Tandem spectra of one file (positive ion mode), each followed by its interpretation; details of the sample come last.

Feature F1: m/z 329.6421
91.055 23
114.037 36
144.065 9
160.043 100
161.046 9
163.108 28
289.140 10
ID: Fragments with one fitting formula: 91.055 C7H7+. Often a marker: 91.055 (benzyl or tropylium); isomers are possible. No formula scored well. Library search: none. Observed at 2.1 min.

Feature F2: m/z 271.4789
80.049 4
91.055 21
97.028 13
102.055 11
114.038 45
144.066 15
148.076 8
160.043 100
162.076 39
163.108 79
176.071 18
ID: No formula scored well. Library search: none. Observed at 2.4 min.

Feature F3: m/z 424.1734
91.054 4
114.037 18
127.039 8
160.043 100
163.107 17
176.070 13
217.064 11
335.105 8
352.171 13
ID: Fragments with one fitting formula: 163.107 C6H15N2O3+, 127.039 C6H7O3+. No formula scored well. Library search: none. Observed at 3.4 min.

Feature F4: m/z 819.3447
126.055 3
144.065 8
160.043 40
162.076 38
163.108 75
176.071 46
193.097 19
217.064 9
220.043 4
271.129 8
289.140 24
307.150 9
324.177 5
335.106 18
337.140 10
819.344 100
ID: Fragments with one fitting formula: 163.108 C6H15N2O3+, 162.076 C6H12NO4+, 144.065 C6H10NO3+. No formula scored well. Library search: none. Observed at 1.4 min.

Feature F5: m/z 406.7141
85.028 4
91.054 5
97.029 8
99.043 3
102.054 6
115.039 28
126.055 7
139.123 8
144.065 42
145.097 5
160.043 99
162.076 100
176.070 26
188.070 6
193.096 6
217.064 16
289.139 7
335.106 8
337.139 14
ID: Fragments with one fitting formula: 144.065 C6H10NO3+, 139.123 C8H15N2+, 126.055 C6H8NO2+, 115.039 C5H7O3+, 97.029 C5H5O2+, 91.054 C7H7+. No formula scored well. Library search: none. Observed at 1.2 min.

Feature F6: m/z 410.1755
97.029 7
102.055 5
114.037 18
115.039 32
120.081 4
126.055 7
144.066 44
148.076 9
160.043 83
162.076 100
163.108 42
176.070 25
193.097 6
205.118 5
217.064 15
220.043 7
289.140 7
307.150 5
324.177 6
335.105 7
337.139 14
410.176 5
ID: Likely magnesium adduct ion: MgC17H31O8Na+. Observed at 1.3 min.

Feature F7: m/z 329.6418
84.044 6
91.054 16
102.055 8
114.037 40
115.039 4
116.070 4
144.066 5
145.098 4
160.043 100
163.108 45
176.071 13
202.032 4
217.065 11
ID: Fragments with one fitting formula: 102.055 C4H8NO2+, 91.054 C7H7+, 84.044 C4H6NO+. Often a marker: 91.054 (benzyl or tropylium); isomers are possible. No formula scored well. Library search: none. Observed at 3.2 min.

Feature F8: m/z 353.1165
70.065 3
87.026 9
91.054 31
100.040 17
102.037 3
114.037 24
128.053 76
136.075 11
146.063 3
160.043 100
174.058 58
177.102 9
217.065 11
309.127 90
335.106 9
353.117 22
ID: Likely Benzylpenicilloic acid, CC1(C)SC(C(NC(=O)Cc2ccccc2)C(=O)O)NC1C(=O)O (C16H20N2O5S, [M+H]+). Class: Carboxylic acids and derivatives. Observed at 1.3 min.
Structure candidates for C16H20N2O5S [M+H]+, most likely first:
  Benzylpenicilloic acid, CC1(C)SC(C(NC(=O)Cc2ccccc2)C(=O)O)NC1C(=O)O: 0.70
  CC1(C)C(C(=O)O)N2C(=O)C(NC(=O)Cc3ccccc3)C2[SH]1O: 0.07
  other: 0.23
Fragment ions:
  87.026 C4H7S+
  91.054 C7H7+ benzyl/tropylium
  100.040 C4H6NO2+
  114.037 C5H8NS+
  128.053 C6H10NS+
  136.075 C8H10NO+ from *NC(=O)Cc1ccccc1
  160.043 C6H10NO2S+ from *C1NC(C(=O)O)C(C)(C)S1
  174.058 C7H12NO2S+ (loss of C9H9NO3)
  177.102 C10H13N2O+ (loss of C6H8O4S)
  217.065 C8H13N2O3S+ (loss of C8H8O2)
  309.127 C15H21N2O3S+ (loss of CO2)
  335.106 C16H19N2O4S+ (loss of H2O)
  353.117 C16H21N2O5S+ (precursor)

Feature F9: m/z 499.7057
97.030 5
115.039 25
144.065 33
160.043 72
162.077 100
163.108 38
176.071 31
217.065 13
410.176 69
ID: Fragments with one fitting formula: 163.108 C6H15N2O3+, 162.077 C6H12NO4+, 144.065 C6H10NO3+, 115.039 C5H7O3+. No formula scored well. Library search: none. Observed at 1.4 min.

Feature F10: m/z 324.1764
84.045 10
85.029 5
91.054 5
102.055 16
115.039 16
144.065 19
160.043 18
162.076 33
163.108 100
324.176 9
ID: Likely formula C12H25N3O7 ([M+H]+, ion C12H26N3O7+). Class: Organooxygen compounds. Observed at 1.6 min.
Structure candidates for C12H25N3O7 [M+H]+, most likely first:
  4-O-(6-Amino-6-deoxy-glucopyranosyl)-2-deoxy-streptamine, NCC1OC(OC2C(N)CC(N)C(O)C2O)C(O)C(O)C1O: 0.30
  Paromamine, NC1CC(N)C(OC2OC(CO)C(O)C(O)C2N)C(O)C1O: 0.30
  Tobramycin, fragment AB or degraded, NC1CC(N)C(OC2OC(CO)C(O)C(N)C2O)C(O)C1O: 0.04
  other: 0.36
Fragment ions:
  84.045 C4H6NO+
  85.029 C4H5O2+
  91.054 C7H7+
  102.055 C4H8NO2+
  115.039 C5H7O3+
  144.065 C6H10NO3+ (loss of C6H16N2O4)
  162.076 C6H12NO4+ (loss of C6H14N2O3)
  163.108 C6H15N2O3+ (loss of C6H11NO4)
  324.176 C12H26N3O7+ (precursor)

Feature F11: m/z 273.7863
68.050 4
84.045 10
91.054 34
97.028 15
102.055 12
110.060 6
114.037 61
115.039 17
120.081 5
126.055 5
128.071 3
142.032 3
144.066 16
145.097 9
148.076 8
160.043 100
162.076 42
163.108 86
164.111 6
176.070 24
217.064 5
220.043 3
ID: No formula scored well. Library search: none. Observed at 1.3 min.

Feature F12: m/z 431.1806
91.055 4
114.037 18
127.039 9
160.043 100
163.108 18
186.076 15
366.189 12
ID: Fragments with one fitting formula: 163.108 C6H15N2O3+, 127.039 C6H7O3+. No formula scored well. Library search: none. Observed at 3.4 min.

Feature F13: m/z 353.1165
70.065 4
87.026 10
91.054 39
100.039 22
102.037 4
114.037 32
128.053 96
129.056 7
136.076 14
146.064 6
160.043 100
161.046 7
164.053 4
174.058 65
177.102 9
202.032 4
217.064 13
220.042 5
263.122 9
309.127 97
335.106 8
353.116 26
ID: Likely Benzylpenicilloic acid, CC1(C)SC(C(NC(=O)Cc2ccccc2)C(=O)O)NC1C(=O)O (C16H20N2O5S, [M+H]+). Class: Carboxylic acids and derivatives. Observed at 3.3 min.
Structure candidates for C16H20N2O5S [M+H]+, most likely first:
  Benzylpenicilloic acid, CC1(C)SC(C(NC(=O)Cc2ccccc2)C(=O)O)NC1C(=O)O: 0.70
  CC1(C)C(C(=O)O)N2C(=O)C(NC(=O)Cc3ccccc3)C2[SH]1O: 0.07
  other: 0.23
Fragment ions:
  87.026 C4H7S+
  91.054 C7H7+ benzyl/tropylium
  100.039 C4H6NO2+
  102.037 C4H8NS+
  114.037 C5H8NS+
  128.053 C6H10NS+
  136.076 C8H10NO+ from *NC(=O)Cc1ccccc1
  146.064 C6H12NOS+
  160.043 C6H10NO2S+ from *C1NC(C(=O)O)C(C)(C)S1
  164.053 C9H10NS+ (loss of C7H11NO5)
  174.058 C7H12NO2S+ (loss of C9H9NO3)
  177.102 C10H13N2O+ (loss of C6H8O4S)
  217.064 C8H13N2O3S+ (loss of C8H8O2)
  220.042 C11H10NO2S+ (loss of C5H11NO3)
  263.122 C14H19N2OS+ (loss of C2H2O4)
  309.127 C15H21N2O3S+ (loss of CO2)
  335.106 C16H19N2O4S+ (loss of H2O)
  353.116 C16H21N2O5S+ (precursor)

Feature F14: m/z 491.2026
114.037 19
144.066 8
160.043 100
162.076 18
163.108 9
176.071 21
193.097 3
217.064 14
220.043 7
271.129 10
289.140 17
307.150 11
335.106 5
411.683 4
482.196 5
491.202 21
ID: Fragments with one fitting formula: 163.108 C6H15N2O3+, 162.076 C6H12NO4+, 144.066 C6H10NO3+. No formula scored well. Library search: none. Observed at 1.4 min.

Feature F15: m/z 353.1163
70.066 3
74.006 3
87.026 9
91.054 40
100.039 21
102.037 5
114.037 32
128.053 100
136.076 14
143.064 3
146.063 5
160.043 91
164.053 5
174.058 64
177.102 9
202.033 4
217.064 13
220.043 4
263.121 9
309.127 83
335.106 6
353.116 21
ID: Likely Benzylpenicilloic acid, CC1(C)SC(C(NC(=O)Cc2ccccc2)C(=O)O)NC1C(=O)O (C16H20N2O5S, [M+H]+). Class: Carboxylic acids and derivatives. Observed at 2.3 min.
Structure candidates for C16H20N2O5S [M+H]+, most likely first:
  Benzylpenicilloic acid, CC1(C)SC(C(NC(=O)Cc2ccccc2)C(=O)O)NC1C(=O)O: 0.70
  CC1(C)C(C(=O)O)N2C(=O)C(NC(=O)Cc3ccccc3)C2[SH]1O: 0.07
  other: 0.23
Fragment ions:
  87.026 C4H7S+
  91.054 C7H7+ benzyl/tropylium
  100.039 C4H6NO2+
  102.037 C4H8NS+
  114.037 C5H8NS+
  128.053 C6H10NS+
  136.076 C8H10NO+ from *NC(=O)Cc1ccccc1
  146.063 C6H12NOS+
  160.043 C6H10NO2S+ from *C1NC(C(=O)O)C(C)(C)S1
  164.053 C9H10NS+ (loss of C7H11NO5)
  174.058 C7H12NO2S+ (loss of C9H9NO3)
  177.102 C10H13N2O+ (loss of C6H8O4S)
  217.064 C8H13N2O3S+ (loss of C8H8O2)
  220.043 C11H10NO2S+ (loss of C5H11NO3)
  263.121 C14H19N2OS+ (loss of C2H2O4)
  309.127 C15H21N2O3S+ (loss of CO2)
  335.106 C16H19N2O4S+ (loss of H2O)
  353.116 C16H21N2O5S+ (precursor)

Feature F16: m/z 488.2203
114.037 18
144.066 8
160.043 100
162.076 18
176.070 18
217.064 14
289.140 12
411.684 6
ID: Fragments with one fitting formula: 162.076 C6H12NO4+, 144.066 C6H10NO3+. No formula scored well. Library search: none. Observed at 1.3 min.

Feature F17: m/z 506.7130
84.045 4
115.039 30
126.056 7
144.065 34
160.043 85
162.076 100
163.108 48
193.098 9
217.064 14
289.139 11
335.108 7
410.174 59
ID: Fragments with one fitting formula: 163.108 C6H15N2O3+, 162.076 C6H12NO4+, 126.056 C6H8NO2+, 115.039 C5H7O3+. No formula scored well. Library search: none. Observed at 2.2 min.

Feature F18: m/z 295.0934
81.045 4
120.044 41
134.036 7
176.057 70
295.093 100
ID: Ion formula C14H11N6O2+; adduct and structure open. Class: Pteridines and derivatives. Observed at 3.5 min.
Structure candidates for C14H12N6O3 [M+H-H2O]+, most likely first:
  Pteroic acid, Nc1nc(O)c2nc(CNc3ccc(C(=O)O)cc3)cnc2n1: 0.30
  other: 0.70
Fragment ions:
  81.045 C4H5N2+
  120.044 C7H6NO+ (loss of C7H5N5O)
  176.057 C7H6N5O+ (loss of C7H5NO)
  295.093 C14H11N6O2+ (precursor)

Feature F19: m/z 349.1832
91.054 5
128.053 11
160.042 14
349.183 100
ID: Ion formula probably C14H30NaO8+. Another ion of the same compound would help confirm this. Observed at 3.4 min.

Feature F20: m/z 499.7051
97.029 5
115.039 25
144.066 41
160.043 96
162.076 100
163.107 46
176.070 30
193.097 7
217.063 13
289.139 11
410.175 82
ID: Fragments with one fitting formula: 144.066 C6H10NO3+, 115.039 C5H7O3+. No formula scored well. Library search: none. Observed at 1.9 min.

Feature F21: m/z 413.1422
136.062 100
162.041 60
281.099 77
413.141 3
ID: Likely N6-Threonylcarbamoyladenosine, CC(O)C(NC(=O)Nc1ncnc2c1ncn2C1OC(CO)C(O)C1O)C(=O)O (C15H20N6O8, [M+H]+). Class: Purine nucleosides. Observed at 3.2 min.
Structure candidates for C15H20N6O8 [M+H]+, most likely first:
  N6-Threonylcarbamoyladenosine, CC(O)C(NC(=O)Nc1ncnc2c1ncn2C1OC(CO)C(O)C1O)C(=O)O: 0.76
  other: 0.24
Fragment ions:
  136.062 C5H6N5+ protonated adenine
  281.099 C10H13N6O4+ from *n1cnc2c(NC(=O)NC(C(=O)O)C(C)O)ncnc21
  413.141 C15H21N6O8+ (precursor)

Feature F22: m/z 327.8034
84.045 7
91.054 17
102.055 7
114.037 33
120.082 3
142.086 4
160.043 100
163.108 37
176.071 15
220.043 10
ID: Fragments with one fitting formula: 102.055 C4H8NO2+, 91.054 C7H7+. Often a marker: 91.054 (benzyl or tropylium); isomers are possible. No formula scored well. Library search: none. Observed at 3.1 min.

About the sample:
Species: Mus musculus
Instrument: impact II
Preparation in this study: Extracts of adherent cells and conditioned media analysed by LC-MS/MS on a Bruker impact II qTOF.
Time: 0 h post exposure
Strain: LA-4
Material: conditioned medium
Dataset: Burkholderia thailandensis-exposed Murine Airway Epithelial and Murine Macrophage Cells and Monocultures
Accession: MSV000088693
